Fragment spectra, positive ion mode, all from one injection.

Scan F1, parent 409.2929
409.293 100 C22H42NaO5+ (precursor)
155.010 54
183.042 40
169.026 26
98.984 26
113.000 21
97.101 11 C7H13+
83.086 11 C6H11+
57.070 10 C4H9+
69.070 9 C5H9+
95.086 9 C7H11+
81.070 7 C6H9+
71.086 6 C5H11+
111.117 6 C8H15+
ID: Tentative composition C22H42NaO5+. This scan alone may not settle the call. Retention time: 442 s.

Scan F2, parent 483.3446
483.342 100 C29H48NaO4+ (precursor)
89.060 62
133.086 32
57.070 16 C4H9+
71.086 15 C5H11+
283.175 12
134.089 10
90.063 10
177.112 9
284.177 7
85.101 6 C6H13+
465.333 6 C29H46NaO3+ (H2O lost)
466.379 5
165.088 4 C8H14NaO2+
ID: Tentative composition C29H48NaO4+. This ion alone may not settle the call. Retention time: 441 s.

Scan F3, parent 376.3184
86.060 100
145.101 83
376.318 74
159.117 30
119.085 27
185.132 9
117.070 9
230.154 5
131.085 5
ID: Fragments with one fitting formula: 159.117 C12H15+, 145.101 C11H13+, 131.085 C10H11+, 119.085 C9H11+, 117.070 C9H9+, 86.060 C4H8NO+. Retention time: 442 s.

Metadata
Source given for the study: environmental samples
Acquired on: Q Exactive
Study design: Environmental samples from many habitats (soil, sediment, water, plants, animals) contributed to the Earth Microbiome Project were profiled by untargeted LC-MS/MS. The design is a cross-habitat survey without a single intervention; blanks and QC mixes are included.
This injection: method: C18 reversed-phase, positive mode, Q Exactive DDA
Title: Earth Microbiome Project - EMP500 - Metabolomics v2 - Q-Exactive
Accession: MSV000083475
